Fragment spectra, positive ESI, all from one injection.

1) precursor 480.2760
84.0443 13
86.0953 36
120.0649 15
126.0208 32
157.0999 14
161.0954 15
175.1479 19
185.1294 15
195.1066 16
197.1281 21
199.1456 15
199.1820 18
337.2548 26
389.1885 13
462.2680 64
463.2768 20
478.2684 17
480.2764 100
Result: Composition C26H42NO5S+; not identified further. This scan alone may not settle the call. RT 235 s.

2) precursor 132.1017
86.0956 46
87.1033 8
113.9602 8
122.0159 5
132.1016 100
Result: [M+H]+ of C6H13NO2; a weak lead is Leucine, CC(C)CC(N)C(=O)O or something close to it. Class: Carboxylic acids and derivatives. Estimated probability 0.61. RT 214 s.
Ranked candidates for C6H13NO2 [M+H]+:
- Leucine, CC(C)CC(N)C(=O)O (61%)
- Isoleucine, CCC(C)C(N)C(=O)O (7%)
- something else (32%)
Fragment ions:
- 132.1016 = precursor
- 86.0956 = C5H12N+ (loss of CH2O2)

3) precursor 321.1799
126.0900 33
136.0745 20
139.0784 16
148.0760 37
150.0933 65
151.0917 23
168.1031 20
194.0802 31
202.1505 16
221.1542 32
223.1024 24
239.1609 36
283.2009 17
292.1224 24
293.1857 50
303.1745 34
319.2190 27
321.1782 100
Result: Mass differences fit CO to 293.1857. No confident formula. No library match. RT 224 s.

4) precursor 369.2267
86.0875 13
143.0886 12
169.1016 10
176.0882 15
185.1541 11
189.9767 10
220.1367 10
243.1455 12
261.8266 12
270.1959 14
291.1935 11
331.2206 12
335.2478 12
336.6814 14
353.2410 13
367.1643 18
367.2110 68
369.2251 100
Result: Ion formula probably C20H33O6+. Another ion of the same compound would help confirm this. RT 221 s.

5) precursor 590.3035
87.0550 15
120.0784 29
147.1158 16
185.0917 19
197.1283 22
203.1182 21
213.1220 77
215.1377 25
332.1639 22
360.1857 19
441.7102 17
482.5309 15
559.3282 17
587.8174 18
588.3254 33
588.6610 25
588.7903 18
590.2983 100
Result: By mass alone: 87.0550 C3H7N2O+. No confident formula. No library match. RT 213 s.

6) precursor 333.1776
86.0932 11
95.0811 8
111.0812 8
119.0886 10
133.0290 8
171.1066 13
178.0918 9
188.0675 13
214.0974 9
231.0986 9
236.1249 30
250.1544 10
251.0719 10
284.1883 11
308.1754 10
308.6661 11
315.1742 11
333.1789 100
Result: Ion formula probably C16H26N2NaO4+. RT 215 s.

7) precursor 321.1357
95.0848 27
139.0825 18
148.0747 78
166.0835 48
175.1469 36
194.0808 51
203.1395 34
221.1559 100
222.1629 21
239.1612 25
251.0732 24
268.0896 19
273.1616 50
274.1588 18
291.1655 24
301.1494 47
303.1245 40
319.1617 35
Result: Mass differences fit H2O to 303.1245. No confident formula. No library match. RT 221 s.

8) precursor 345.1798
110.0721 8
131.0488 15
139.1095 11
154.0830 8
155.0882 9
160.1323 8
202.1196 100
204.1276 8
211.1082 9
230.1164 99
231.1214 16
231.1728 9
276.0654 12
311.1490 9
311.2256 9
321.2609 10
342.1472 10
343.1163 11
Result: Ion formula probably C19H25N2O4+. Estimated probability 0.59. RT 229 s.
Fragment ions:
- 230.1164 = C14H16NO2+
- 211.1082 = C10H15N2O3+
- 160.1323 = C8H18NO2+
- 131.0488 = C9H7O+

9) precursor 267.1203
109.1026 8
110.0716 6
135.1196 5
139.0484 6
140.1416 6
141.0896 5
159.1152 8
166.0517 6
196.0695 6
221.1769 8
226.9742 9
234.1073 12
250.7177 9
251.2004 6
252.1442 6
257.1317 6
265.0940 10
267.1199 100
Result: Ion formula probably C12H20NaO5+. Another ion of the same compound would help confirm this. RT 211 s.

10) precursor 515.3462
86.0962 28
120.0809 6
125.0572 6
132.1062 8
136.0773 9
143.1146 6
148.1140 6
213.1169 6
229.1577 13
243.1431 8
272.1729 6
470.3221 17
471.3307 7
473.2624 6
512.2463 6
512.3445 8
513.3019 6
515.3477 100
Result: By mass alone: 120.0809 C8H10N+, 86.0962 C5H12N+. Often a marker: 120.0809 (phenylalanine immonium), 86.0962 (leucine or isoleucine immonium); isomers are possible. No confident formula. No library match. RT 219 s.

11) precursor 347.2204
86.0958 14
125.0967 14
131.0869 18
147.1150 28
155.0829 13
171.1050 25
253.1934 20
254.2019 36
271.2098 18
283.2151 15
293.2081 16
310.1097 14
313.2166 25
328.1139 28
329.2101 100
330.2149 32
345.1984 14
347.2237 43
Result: Mass differences fit H2O to 329.2101. By mass alone: 86.0958 C5H12N+. No confident formula. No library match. RT 218 s.

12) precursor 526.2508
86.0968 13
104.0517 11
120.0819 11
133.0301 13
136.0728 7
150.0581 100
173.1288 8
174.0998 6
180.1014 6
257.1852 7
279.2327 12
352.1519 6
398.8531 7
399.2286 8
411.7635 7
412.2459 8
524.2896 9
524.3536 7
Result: By mass alone: 173.1288 C8H17N2O2+, 86.0968 C5H12N+. No confident formula. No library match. RT 217 s.

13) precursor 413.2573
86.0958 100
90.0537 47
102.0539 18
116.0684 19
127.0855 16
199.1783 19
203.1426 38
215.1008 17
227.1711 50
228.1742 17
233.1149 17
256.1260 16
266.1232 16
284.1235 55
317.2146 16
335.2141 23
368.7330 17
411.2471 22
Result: By mass alone: 86.0958 C5H12N+. Often a marker: 86.0958 (leucine or isoleucine immonium); isomers are possible. No confident formula. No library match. RT 229 s.

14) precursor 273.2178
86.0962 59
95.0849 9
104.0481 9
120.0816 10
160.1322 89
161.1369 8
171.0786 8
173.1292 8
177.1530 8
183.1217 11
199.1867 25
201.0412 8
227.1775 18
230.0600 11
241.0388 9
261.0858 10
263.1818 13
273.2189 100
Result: By mass alone: 95.0849 C7H11+, 86.0962 C5H12N+. Often a marker: 86.0962 (leucine or isoleucine immonium); isomers are possible. No confident formula. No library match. RT 213 s.

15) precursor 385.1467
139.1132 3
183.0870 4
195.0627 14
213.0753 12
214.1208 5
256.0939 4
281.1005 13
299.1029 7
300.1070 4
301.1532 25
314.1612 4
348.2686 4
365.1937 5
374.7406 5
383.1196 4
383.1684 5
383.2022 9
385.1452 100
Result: Ion formula probably C16H26NaO9+. RT 230 s.

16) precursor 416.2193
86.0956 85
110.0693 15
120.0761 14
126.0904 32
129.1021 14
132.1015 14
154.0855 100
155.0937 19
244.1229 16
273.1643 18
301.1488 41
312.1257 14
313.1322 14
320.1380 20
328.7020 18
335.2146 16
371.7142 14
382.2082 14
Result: C22H30N3O5+; most likely C22H29N3O5 as [M+H]+. No structure assigned. This scan alone may not settle the call. Estimated probability 0.76. RT 218 s.
Fragment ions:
- 320.1380 = C19H18N3O2+ (loss of C3H12O3)
- 313.1322 = C21H17N2O+
- 312.1257 = C21H16N2O+•
- 273.1643 = C21H21+
- 154.0855 = C8H12NO2+
- 132.1015 = C6H14NO2+
- 129.1021 = C6H13N2O+
- 126.0904 = C7H12NO+
- 120.0761 = C3H10N3O2+
- 86.0956 = C5H12N+

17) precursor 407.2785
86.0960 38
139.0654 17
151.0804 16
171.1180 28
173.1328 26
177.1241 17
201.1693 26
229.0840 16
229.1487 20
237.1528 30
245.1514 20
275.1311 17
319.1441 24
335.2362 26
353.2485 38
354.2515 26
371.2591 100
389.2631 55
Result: By mass alone: 173.1328 C13H17+, 86.0960 C5H12N+. Often a marker: 86.0960 (leucine or isoleucine immonium); isomers are possible. No confident formula. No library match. RT 227 s.

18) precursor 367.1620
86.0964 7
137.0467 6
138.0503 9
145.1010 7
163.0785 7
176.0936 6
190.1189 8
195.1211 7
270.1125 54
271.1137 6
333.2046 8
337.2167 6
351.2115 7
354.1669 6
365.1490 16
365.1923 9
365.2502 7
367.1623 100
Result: C19H24N2NaO4+; most likely C19H24N2O4 as [M+Na]+. No structure assigned. This scan alone may not settle the call. Estimated probability 0.70. RT 230 s.
Fragment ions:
- 367.1623 = precursor
- 270.1125 = C16H16NO3+ (loss of C3H8NNaO)
- 176.0936 = C10H12N2O+•
- 145.1010 = C11H13+
- 137.0467 = C7H7NO2+•
- 86.0964 = C5H12N+

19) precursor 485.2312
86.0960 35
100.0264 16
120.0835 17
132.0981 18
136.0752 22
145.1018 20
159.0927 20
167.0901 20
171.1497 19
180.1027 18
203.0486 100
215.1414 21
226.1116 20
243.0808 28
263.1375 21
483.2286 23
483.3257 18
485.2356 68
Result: By mass alone: 171.1497 C9H19N2O+, 86.0960 C5H12N+. Often a marker: 86.0960 (leucine or isoleucine immonium); isomers are possible. No confident formula. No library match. RT 225 s.

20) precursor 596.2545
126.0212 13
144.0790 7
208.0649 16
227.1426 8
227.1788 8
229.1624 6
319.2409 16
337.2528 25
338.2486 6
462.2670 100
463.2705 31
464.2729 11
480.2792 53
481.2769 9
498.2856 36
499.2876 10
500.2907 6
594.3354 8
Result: Composition C26H46NO10S2+; not identified further. RT 230 s.

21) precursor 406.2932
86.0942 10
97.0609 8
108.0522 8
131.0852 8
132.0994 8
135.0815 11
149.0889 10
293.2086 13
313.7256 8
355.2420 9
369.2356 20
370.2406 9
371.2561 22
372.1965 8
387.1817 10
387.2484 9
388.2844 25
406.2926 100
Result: Ion formula probably C24H40NO4+. This scan alone may not settle the call. RT 235 s.

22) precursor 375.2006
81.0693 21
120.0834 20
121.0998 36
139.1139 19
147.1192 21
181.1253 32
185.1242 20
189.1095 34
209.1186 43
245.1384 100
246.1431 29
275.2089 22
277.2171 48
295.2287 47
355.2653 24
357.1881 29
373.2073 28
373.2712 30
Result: Ion formula probably C18H31O8+. Much of the strong signal is not assigned to this ion. RT 239 s.

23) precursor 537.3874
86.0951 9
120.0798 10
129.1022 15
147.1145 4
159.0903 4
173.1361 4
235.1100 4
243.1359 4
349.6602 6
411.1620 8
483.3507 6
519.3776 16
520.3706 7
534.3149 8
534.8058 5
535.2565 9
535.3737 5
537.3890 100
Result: Ion formula probably C30H53N2O6+. This scan alone may not settle the call. RT 223 s.

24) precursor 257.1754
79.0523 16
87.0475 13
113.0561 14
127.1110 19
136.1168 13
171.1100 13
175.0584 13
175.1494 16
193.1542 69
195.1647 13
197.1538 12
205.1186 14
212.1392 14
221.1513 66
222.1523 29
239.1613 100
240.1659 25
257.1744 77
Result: Ion formula probably C14H25O4+. This scan alone may not settle the call. RT 230 s.

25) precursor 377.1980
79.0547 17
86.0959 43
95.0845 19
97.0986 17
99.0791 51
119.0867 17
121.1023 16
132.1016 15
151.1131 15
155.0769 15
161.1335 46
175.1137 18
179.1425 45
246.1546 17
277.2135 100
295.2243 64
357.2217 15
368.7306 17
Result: By mass alone: 132.1016 C6H14NO2+, 86.0959 C5H12N+, 79.0547 C6H7+. Often a marker: 86.0959 (leucine or isoleucine immonium); isomers are possible. No confident formula. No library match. RT 233 s.

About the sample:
Species: Mus musculus
MS platform: maXis
Health: HCC
Strain: C57Bl/6
Material: feces
Extract: ethanol-water (9:1)
Time: 11 months
Antibiotics: none
Treatment: high-fat diet
Method: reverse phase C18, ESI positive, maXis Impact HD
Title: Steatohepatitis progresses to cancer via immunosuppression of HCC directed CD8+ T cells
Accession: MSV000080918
